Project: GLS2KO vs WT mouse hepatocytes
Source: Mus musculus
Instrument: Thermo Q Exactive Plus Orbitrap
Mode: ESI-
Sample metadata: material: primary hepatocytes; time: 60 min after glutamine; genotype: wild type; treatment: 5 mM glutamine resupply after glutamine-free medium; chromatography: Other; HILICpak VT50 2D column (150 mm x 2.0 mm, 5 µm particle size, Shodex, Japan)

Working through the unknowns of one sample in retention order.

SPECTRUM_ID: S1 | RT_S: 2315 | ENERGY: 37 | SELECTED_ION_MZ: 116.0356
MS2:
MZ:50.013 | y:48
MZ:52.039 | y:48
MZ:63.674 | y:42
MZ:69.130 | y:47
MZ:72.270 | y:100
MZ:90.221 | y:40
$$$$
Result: The ion is C4H6NO3-. A better scan would help confirm this. Much of the strong signal is not assigned to this ion.

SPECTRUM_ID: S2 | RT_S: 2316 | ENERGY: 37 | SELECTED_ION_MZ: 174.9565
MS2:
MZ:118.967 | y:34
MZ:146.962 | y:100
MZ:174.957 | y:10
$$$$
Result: Likely inorganic or metal-containing ion. Estimated probability 0.80.

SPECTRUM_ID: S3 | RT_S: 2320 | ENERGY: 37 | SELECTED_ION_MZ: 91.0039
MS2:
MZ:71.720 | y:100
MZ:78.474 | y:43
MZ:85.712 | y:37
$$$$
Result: Best ion formula, uncertain: C2H3O4-. Another ion of the same compound would help confirm this. Much of the strong signal is not assigned to this ion.

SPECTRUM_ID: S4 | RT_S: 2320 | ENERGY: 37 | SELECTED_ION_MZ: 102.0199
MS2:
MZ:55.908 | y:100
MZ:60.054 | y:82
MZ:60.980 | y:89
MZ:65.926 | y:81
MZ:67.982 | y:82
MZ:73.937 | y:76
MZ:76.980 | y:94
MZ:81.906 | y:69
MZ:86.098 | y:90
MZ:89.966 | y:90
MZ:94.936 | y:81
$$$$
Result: Best ion formula, uncertain: C3H4NO3-. Much of the strong signal is not assigned to this ion. The spectrum may be mixed.

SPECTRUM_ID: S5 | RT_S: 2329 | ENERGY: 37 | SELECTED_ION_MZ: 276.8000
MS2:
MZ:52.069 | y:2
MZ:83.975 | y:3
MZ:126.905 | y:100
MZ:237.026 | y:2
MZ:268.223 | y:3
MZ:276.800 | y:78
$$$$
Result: Likely inorganic or metal-containing ion. Estimated probability 0.65.

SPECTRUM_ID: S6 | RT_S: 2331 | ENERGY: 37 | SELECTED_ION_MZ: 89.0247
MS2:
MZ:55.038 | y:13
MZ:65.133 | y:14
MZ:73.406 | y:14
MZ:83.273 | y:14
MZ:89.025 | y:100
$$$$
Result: The ion is C3H5O3-. A better scan would help confirm this.

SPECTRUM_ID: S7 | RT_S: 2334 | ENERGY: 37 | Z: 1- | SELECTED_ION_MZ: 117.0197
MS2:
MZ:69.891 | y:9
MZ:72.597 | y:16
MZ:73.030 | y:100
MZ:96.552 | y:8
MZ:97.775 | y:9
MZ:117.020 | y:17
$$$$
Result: The ion is C4H5O4-. A better scan would help confirm this. Estimated probability 0.98.
Annotated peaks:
73.030: C3H5O2- loss of CO2
117.020: precursor

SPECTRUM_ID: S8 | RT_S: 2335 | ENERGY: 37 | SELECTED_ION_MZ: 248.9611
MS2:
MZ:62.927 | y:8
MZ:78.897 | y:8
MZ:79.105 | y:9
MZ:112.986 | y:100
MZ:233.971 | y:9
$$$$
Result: Likely inorganic or metal-containing ion. Estimated probability 0.65.

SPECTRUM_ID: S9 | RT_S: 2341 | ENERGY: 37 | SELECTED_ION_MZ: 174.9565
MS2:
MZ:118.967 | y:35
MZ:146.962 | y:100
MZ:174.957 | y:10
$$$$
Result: Likely inorganic or metal-containing ion. A better scan would help confirm this. Estimated probability 0.78.

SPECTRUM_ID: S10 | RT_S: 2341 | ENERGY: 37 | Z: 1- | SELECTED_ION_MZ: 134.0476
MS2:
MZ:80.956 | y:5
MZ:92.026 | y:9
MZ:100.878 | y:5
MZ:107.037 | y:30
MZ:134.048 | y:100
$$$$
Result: Likely Adenine, Nc1nc[nH]c2ncnc1-2 (C5H5N5, [M-H]-). Estimated probability 0.71.
Annotated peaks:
92.026: C4H2N3- loss of CH2N2
107.037: C4H3N4- loss of HCN
134.048: precursor
Chance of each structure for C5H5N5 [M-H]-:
Adenine, Nc1nc[nH]c2ncnc1-2 (0.71)
1H-Pyrazolo[3,4-d]pyrimidin-4-amine, Nc1ncnc2[nH]ncc12 (0.05)
1,6-dihydroimidazo[4,5-e][1,2,4]triazepine, C1=NNC=Nc2nc[nH]c21 (0.03)
other (0.21)

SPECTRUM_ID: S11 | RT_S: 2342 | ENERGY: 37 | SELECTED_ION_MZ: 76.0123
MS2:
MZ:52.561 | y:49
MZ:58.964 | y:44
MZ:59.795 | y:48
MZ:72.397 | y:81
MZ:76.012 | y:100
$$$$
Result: The ion is C2H3O3-. What was isolated is the M+1 isotope of that ion.

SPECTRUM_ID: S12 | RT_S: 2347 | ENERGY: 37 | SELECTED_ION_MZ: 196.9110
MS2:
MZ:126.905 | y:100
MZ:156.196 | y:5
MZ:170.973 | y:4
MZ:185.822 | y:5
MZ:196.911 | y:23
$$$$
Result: Likely inorganic or metal-containing ion. Estimated probability 0.65.

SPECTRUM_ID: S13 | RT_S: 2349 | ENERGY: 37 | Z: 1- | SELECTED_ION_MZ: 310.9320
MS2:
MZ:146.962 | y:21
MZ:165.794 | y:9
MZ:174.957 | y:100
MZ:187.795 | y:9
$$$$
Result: Likely inorganic or metal-containing ion. Estimated probability 0.65.

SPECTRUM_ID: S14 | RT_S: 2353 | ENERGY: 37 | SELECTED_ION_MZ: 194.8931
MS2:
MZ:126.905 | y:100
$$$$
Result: Likely inorganic or metal-containing ion. Estimated probability 0.65.

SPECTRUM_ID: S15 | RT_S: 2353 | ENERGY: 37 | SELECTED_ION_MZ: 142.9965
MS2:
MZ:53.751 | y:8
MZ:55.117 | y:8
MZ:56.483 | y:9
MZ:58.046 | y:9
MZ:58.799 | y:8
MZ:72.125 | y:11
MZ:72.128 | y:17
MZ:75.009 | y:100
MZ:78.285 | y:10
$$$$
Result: Best ion formula, uncertain: C3H4NaO5-. Another ion of the same compound would help confirm this. Estimated probability 0.63.
Annotated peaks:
75.009: C2H3O3- loss of CHNaO2

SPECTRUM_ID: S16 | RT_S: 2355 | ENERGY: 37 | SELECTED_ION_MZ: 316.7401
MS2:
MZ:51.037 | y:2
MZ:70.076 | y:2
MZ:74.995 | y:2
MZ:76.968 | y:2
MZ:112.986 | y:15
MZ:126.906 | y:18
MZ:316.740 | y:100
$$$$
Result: Likely inorganic or metal-containing ion. Estimated probability 0.65.

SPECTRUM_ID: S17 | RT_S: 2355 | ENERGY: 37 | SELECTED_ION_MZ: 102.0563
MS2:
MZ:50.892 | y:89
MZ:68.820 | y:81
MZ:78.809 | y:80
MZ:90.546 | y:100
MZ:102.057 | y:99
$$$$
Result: Best ion formula, uncertain: C4H8NO2-. Possibly formed in the source. Much of the strong signal is not assigned to this ion.

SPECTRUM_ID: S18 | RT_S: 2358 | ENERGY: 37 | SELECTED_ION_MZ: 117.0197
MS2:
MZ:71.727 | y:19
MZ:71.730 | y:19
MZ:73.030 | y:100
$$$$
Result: The ion is C4H5O4-. A better scan would help confirm this. Estimated probability 0.98.
Annotated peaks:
73.030: C3H5O2- loss of CO2

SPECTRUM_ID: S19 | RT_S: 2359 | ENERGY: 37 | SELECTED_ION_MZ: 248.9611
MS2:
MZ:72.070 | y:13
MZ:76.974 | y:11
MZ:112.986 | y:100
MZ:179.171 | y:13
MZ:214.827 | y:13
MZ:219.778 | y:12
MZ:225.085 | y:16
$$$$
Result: Likely inorganic or metal-containing ion. Estimated probability 0.65.

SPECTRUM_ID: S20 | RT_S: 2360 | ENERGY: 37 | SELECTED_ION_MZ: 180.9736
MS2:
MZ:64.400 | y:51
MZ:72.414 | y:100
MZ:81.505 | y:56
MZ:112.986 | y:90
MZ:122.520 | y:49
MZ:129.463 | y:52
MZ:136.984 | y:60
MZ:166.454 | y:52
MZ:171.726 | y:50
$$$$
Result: The ion is C3HF3NaO4-. Another ion of the same compound would help confirm this. Much of the strong signal is not assigned to this ion.

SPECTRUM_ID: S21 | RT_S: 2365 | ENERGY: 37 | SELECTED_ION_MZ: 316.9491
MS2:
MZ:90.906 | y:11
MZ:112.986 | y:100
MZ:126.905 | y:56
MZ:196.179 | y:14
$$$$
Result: Likely inorganic or metal-containing ion. Estimated probability 0.65. The spectrum may be mixed.

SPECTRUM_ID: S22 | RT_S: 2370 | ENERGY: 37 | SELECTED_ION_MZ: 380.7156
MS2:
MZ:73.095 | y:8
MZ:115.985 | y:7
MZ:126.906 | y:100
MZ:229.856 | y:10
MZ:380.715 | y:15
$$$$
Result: Likely inorganic or metal-containing ion. Estimated probability 0.65.

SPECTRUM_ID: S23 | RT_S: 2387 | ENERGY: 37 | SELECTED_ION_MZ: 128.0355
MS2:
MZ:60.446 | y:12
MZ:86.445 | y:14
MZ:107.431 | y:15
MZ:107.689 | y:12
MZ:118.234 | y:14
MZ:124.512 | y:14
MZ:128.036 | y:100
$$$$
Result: Best ion formula, uncertain: C5H6NO3-. A better scan would help confirm this.

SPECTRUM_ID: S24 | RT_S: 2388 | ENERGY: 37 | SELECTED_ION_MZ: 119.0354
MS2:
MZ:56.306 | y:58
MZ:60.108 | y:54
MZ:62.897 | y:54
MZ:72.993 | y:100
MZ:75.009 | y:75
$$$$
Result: The ion is C4H7O4-. Estimated probability 1.00.
Annotated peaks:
72.993: C2HO3- loss of C2H6O
75.009: C2H3O3- loss of C2H4O

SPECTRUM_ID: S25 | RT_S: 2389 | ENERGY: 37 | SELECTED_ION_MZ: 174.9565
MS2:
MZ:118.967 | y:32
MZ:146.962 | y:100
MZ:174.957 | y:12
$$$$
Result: Likely inorganic or metal-containing ion. Estimated probability 0.80.

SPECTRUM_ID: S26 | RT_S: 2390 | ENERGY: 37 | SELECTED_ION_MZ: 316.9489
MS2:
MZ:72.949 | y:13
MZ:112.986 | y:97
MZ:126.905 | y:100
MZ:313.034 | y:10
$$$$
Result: Likely inorganic or metal-containing ion. Estimated probability 0.65. The spectrum may be mixed.

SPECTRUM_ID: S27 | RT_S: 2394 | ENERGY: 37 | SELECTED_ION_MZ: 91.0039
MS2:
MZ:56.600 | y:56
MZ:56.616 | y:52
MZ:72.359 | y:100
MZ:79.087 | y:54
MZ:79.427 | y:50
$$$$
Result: Best ion formula, uncertain: C2H3O4-. Another ion of the same compound would help confirm this. Much of the strong signal is not assigned to this ion.

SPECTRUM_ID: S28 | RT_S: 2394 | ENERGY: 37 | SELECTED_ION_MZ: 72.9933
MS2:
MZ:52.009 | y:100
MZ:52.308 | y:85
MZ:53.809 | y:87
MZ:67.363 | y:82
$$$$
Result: Best ion formula, uncertain: C2HO3-. A better scan would help confirm this. Much of the strong signal is not assigned to this ion.

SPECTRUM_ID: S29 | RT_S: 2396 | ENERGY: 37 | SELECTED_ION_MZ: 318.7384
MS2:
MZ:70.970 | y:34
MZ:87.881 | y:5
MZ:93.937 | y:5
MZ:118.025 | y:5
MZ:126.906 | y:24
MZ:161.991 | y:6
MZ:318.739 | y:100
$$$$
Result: Likely inorganic or metal-containing ion. Estimated probability 0.65.
